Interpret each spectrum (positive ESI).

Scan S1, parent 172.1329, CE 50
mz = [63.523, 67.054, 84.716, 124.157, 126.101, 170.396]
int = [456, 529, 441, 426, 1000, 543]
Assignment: Ion formula probably C9H18NO2+. Some main peaks are unassigned, so the spectrum may be mixed. Retention 8.1 min.

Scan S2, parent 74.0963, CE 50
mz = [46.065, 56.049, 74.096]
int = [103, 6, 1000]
label = ["C2H8N+", "", "C4H12N+ precursor"]
Assignment: Ion formula C4H12N+; adduct and structure open. Retention 8.1 min.

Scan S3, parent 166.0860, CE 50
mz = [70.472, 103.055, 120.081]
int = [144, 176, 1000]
label = ["", "C8H7+", "C8H10N+"]
Assignment: Ion C9H12NO2+, likely [M+H]+ of C9H11NO2; structure open. This scan alone may not settle the call. Retention 8.1 min.
Candidates for C9H11NO2 [M+H]+, with the chance of each: Phenylalanine, NC(Cc1ccccc1)C(=O)O 0.30; something else 0.70

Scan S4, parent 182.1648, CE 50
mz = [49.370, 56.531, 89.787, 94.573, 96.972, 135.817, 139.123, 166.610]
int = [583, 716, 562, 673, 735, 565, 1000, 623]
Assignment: Ion formula C10H20N3+; adduct and structure open. This scan alone may not settle the call. Some main peaks are unassigned, so the spectrum may be mixed. The spectrum may be mixed. Retention 8.1 min.

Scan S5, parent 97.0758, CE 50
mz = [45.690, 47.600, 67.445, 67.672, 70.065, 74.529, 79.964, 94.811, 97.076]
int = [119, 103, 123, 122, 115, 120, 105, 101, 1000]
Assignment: Ion formula probably C5H9N2+. This scan alone may not settle the call. Retention 8.1 min.

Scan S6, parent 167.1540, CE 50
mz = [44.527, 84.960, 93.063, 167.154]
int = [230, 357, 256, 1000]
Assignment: Ion formula probably C10H19N2+. This ion alone may not settle the call. Retention 8.1 min.

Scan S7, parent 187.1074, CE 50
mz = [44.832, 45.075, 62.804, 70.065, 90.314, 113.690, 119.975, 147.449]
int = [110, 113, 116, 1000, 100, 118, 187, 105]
label = ["", "", "", "C4H8N+", "", "", "", ""]
Assignment: Ion C8H15N2O3+, likely [M+H]+ of C8H14N2O3; structure open. The spectrum may be mixed. Retention 8.1 min.
Candidates for C8H14N2O3 [M+H]+, with the chance of each: Alanyl-proline, CC(N)C(=O)N1CCCC1C(=O)O 0.34; Methyl prolylglycinate, COC(=O)CNC(=O)C1CCCN1 0.05; something else 0.61

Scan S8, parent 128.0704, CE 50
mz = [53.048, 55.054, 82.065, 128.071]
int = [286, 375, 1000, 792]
label = ["", "C4H7+", "C5H8N+", "C6H10NO2+ precursor"]
Assignment: Ion C6H10NO2+, likely [M+H]+ of C6H9NO2; structure open. Retention 8.1 min.
Candidates for C6H9NO2 [M+H]+, with the chance of each: 2,3,4,5-tetrahydropyridine-2-carboxylic acid, O=C(O)C1CCCC=N1 0.16; 4-Methylene-proline, C=C1CNC(C(=O)O)C1 0.11; something else 0.73

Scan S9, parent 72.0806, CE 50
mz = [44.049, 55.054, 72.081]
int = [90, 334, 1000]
label = ["C2H6N+", "C4H7+", "C4H10N+ precursor"]
Assignment: Ion C4H10N+, likely [M+H]+ of C4H9N; structure open. Retention 8.1 min.
Candidates, with the chance of each: Pyrrolidine, C1CCNC1 as [M+H]+ 0.22; 1-aminobutan-2-ol, CCC(O)CN as [M+H-H2O]+ 0.03; something else 0.75

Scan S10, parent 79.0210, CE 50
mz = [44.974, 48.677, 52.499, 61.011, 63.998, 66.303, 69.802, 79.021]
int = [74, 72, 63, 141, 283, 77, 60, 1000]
label = ["", "", "", "C2H5S+", "", "", "", "C2H7OS+ precursor"]
Assignment: Tentatively Dimethyl sulfoxide, C[S+](C)[O-] or a related isomer (C2H6OS, [M+H]+). Retention 8.1 min.
Candidates for C2H6OS [M+H]+, with the chance of each: Dimethyl sulfoxide, C[S+](C)[O-] 0.34; 2-Mercaptoethanol, OCCS 0.15; CC[SH]=O 0.04; something else 0.47

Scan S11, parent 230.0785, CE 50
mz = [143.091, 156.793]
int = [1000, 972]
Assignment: Ion formula C8H17KNO4+; adduct and structure open. This ion alone may not settle the call. Some main peaks are unassigned, so the spectrum may be mixed. Retention 8.1 min.

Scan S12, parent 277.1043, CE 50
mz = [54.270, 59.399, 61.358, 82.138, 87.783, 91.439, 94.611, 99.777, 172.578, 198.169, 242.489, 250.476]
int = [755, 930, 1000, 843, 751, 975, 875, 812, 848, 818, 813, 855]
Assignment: Ion formula C10H22KO6+; adduct and structure open. This ion alone may not settle the call. Some main peaks are unassigned, so the spectrum may be mixed. Retention 8.1 min.

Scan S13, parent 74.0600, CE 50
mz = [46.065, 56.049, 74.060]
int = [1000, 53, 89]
label = ["C2H8N+", "C3H6N+", "C3H8NO+ precursor"]
Assignment: [M+H]+ of C3H7NO; best candidate, uncertain: Dimethylformamide, CN(C)C=O. The spectrum may be mixed. Retention 8.1 min.
Candidates for C3H7NO [M+H]+, with the chance of each: Dimethylformamide, CN(C)C=O 0.53; N-Methylacetamide, CNC(C)=O 0.13; Aminoacetone, CC(=O)CN 0.04; Propanamide, CCC(N)=O 0.03; something else 0.27

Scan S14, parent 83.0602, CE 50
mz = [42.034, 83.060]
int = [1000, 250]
label = ["C2H4N+", "C4H7N2+ precursor"]
Assignment: Ion formula C4H7N2+; adduct and structure open. Retention 8.1 min.

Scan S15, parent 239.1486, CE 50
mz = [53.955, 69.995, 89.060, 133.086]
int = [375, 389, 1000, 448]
label = ["", "", "C4H9O2+", "C6H13O3+"]
Assignment: [M+H]+ of C10H22O6; best candidate, uncertain: pentaethylene glycol, OCCOCCOCCOCCOCCO. Retention 8.1 min.
Candidates for C10H22O6 [M+H]+, with the chance of each: pentaethylene glycol, OCCOCCOCCOCCOCCO 0.60; something else 0.40

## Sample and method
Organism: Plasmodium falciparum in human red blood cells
MS platform: Thermo Orbitrap Exploris 240
Material: red blood cells
Health: infected
Treatment: vehicle (DMSO)
Strain: PfD7-GFP
Time: 8 h
Run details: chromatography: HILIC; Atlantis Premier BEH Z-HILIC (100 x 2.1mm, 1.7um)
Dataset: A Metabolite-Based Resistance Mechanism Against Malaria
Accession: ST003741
